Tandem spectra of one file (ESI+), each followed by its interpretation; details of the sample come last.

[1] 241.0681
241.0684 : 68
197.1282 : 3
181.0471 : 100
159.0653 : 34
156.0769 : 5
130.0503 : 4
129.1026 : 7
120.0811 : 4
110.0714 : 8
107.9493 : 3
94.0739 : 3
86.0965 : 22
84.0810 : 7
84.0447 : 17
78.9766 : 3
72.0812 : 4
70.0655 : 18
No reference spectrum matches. No formula scored well. Losses from the precursor: C2H4O2 to 181.0471. Low-mass fragments fit 159.0653 C7H11O4+, 110.0714 C5H8N3+, 84.0447 C4H6NO+, 70.0655 C4H8N+. Often a marker: 84.0447 (glutamate or glutamine fragment), 70.0655 (proline immonium); isomers are possible. Retention 1.3 min.

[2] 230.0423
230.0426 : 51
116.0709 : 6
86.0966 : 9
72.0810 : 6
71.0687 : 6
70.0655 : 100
Ion formula C10H9NNaO4+; adduct and structure open. This ion alone may not settle the call. Retention 1.3 min.

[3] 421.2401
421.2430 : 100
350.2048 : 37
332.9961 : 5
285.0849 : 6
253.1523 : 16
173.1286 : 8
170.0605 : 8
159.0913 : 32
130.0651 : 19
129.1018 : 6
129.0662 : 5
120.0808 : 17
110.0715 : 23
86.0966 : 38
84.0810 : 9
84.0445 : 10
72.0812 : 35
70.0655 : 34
Tentative composition C16H33N6O7+. This ion alone may not settle the call. Retention 1.3 min.
Peaks:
  70.0655 C4H8N+
  72.0812 C4H10N+
  84.0445 C4H6NO+
  84.0810 C5H10N+
  86.0966 C5H12N+
  110.0715 C5H8N3+
  120.0808 C8H10N+
  129.0662 C5H9N2O2+
  129.1018 C6H13N2O+
  130.0651 C9H8N+
  159.0913 C10H11N2+
  170.0605 C11H8NO+
  173.1286 C8H17N2O2+
  421.2430 C16H33N6O7+ (precursor)

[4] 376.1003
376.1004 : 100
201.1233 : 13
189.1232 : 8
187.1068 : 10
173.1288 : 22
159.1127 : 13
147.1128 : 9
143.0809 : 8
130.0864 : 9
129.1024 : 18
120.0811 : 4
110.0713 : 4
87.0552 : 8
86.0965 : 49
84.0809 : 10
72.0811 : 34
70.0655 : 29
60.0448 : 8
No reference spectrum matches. No formula scored well. Low-mass fragments fit 173.1288 C8H17N2O2+, 159.1127 C7H15N2O2+, 147.1128 C6H15N2O2+, 143.0809 C6H11N2O2+, 130.0864 C6H12NO2+, 129.1024 C6H13N2O+, 120.0811 C8H10N+, 110.0713 C5H8N3+, 87.0552 C3H7N2O+, 86.0965 C5H12N+, 84.0809 C5H10N+, 72.0811 C4H10N+, 70.0655 C4H8N+, 60.0448 C2H6NO+. Often a marker: 86.0965 (leucine or isoleucine immonium), 84.0809 (lysine or pipecolate immonium), 70.0655 (proline immonium); isomers are possible. Retention 1.4 min.

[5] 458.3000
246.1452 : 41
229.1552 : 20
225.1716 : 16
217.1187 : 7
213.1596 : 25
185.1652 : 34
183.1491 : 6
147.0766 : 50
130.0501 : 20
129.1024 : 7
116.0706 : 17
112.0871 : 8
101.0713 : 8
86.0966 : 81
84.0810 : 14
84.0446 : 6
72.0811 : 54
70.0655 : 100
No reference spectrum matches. Tentative formulas, best first: C26H40N3O4+, score 0.14. Low-mass fragments fit 147.0766 C5H11N2O3+, 130.0501 C5H8NO3+, 129.1024 C6H13N2O+, 116.0706 C5H10NO2+, 112.0871 C5H10N3+, 101.0713 C4H9N2O+, 86.0966 C5H12N+, 84.0810 C5H10N+, 84.0446 C4H6NO+, 72.0811 C4H10N+, 70.0655 C4H8N+. Often a marker: 86.0966 (leucine or isoleucine immonium), 70.0655 (proline immonium); isomers are possible. Retention 1.4 min.

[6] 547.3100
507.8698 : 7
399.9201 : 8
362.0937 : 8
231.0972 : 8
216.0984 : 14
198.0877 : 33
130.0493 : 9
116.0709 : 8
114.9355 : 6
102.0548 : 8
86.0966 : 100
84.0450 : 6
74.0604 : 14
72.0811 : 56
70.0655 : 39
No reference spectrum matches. No formula scored well. Low-mass fragments fit 130.0493 C5H8NO3+, 116.0709 C5H10NO2+, 102.0548 C4H8NO2+, 86.0966 C5H12N+, 84.0450 C4H6NO+, 74.0604 C3H8NO+, 72.0811 C4H10N+, 70.0655 C4H8N+. Often a marker: 86.0966 (leucine or isoleucine immonium), 70.0655 (proline immonium); isomers are possible. Retention 1.4 min.

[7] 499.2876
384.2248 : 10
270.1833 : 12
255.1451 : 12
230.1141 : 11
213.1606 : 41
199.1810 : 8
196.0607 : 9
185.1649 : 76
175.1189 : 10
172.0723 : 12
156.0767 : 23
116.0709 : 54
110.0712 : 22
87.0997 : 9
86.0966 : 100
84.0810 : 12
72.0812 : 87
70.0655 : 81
C22H39N6O7+; most likely C22H38N6O7 as [M+H]+. No structure assigned. This scan alone may not settle the call. Retention 1.4 min.
Peaks:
  70.0655 C4H8N+
  72.0812 C4H10N+
  84.0810 C5H10N+
  86.0966 C5H12N+
  110.0712 C5H8N3+
  116.0709 C5H10NO2+
  156.0767 C6H10N3O2+
  172.0723 C6H10N3O3+
  175.1189 C6H15N4O2+
  185.1649 C10H21N2O+
  196.0607 C9H10NO4+
  199.1810 C11H23N2O+
  213.1606 C11H21N2O2+
  230.1141 C9H16N3O4+
  255.1451 C11H19N4O3+
  384.2248 C17H30N5O5+

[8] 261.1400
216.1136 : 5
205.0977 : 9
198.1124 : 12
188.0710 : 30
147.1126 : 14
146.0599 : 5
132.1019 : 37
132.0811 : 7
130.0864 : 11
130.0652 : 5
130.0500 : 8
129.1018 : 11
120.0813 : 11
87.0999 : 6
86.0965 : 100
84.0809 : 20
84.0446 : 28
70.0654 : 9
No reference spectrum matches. No formula scored well. Low-mass fragments fit 147.1126 C6H15N2O2+, 130.0864 C6H12NO2+, 86.0965 C5H12N+, 84.0809 C5H10N+, 84.0446 C4H6NO+, 70.0654 C4H8N+. Often a marker: 86.0965 (leucine or isoleucine immonium), 84.0809 (lysine or pipecolate immonium), 84.0446 (glutamate or glutamine fragment); isomers are possible. Retention 1.4 min.

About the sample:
Source: Mus musculus
MS platform: Q Exactive
Preparation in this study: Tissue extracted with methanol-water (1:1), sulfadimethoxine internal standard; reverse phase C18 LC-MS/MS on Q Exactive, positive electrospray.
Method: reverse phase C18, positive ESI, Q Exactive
Extract: methanol-water (1:1)
Title: ABX 3D Mouse Plates 1-16
Tags: 3DMouse
